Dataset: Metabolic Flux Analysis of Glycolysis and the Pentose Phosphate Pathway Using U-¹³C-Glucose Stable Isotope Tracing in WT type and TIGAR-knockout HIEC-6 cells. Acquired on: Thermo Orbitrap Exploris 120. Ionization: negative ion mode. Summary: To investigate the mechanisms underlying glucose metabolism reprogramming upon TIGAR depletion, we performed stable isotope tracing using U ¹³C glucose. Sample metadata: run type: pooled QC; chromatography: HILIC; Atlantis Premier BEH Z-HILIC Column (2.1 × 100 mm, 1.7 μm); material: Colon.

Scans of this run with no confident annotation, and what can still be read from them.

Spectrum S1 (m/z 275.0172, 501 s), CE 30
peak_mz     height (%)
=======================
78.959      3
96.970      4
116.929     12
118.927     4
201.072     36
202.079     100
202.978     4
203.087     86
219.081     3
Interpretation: The ion is C6H12O10P-. Much of the strong signal is not assigned to this ion. The spectrum may be mixed.

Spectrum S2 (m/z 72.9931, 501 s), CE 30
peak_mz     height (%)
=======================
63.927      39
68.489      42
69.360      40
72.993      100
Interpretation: Tentative composition C2HO3-. This ion alone may not settle the call.

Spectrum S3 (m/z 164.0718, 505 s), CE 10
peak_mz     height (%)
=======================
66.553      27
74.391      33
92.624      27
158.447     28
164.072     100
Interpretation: The ion is C9H10NO2-. This scan alone may not settle the call. The spectrum may be mixed.

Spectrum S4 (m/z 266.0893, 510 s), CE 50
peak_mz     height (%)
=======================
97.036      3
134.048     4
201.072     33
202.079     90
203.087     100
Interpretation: Tentative composition C10H12N5O4-. Much of the strong signal is not assigned to this ion.

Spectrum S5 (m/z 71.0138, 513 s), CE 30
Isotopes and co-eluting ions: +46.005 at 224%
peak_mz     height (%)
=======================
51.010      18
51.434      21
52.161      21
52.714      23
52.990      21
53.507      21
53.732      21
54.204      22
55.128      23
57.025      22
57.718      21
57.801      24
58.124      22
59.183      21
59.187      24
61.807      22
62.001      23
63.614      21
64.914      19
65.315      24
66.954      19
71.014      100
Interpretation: Tentative composition C3H3O2-. Much of the strong signal is not assigned to this ion.

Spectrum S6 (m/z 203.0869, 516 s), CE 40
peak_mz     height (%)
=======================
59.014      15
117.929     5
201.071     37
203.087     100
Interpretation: Tentative composition C16H11-.

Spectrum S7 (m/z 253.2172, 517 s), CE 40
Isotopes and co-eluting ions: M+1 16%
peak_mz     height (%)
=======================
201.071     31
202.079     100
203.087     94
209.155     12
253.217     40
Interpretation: Likely formula C16H30O2 ([M-H]-, ion C16H29O2-). Much of the strong signal is not assigned to this ion.

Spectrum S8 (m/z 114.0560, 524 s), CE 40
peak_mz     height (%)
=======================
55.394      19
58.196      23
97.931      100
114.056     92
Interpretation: Tentative composition C5H8NO2-. This scan alone may not settle the call. Much of the strong signal is not assigned to this ion.

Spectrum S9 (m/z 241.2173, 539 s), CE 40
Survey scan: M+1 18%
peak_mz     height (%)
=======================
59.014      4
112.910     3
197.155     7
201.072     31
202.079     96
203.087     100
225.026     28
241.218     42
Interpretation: The ion is C15H29O2-. Much of the strong signal is not assigned to this ion.

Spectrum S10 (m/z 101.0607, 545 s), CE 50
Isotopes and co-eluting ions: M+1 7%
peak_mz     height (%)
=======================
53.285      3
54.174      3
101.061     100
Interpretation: The ion is C5H9O2-. This scan alone may not settle the call.

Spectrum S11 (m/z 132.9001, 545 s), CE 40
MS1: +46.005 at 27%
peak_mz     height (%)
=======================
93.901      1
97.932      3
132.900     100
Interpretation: Likely inorganic or metal-containing ion. This scan alone may not settle the call. Estimated probability 0.78.

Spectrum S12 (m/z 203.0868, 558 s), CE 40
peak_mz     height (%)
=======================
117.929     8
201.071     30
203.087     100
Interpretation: Tentative composition C16H11-.

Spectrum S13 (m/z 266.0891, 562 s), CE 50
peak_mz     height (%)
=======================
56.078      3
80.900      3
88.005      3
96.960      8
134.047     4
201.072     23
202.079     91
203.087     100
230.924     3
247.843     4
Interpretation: Tentative composition C10H12N5O4-. Much of the strong signal is not assigned to this ion.

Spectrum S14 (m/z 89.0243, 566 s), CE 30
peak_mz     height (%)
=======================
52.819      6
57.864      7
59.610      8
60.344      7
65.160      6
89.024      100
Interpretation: Tentative composition C3H5O3-. This scan alone may not settle the call.

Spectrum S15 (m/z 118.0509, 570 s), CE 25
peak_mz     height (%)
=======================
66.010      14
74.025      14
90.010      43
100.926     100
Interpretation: The ion is C4H8NO3-.

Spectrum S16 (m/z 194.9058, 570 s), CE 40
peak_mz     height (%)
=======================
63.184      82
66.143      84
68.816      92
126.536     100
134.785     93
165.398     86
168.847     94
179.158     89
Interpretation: Likely inorganic or metal-containing ion. This scan alone may not settle the call. Estimated probability 0.78.
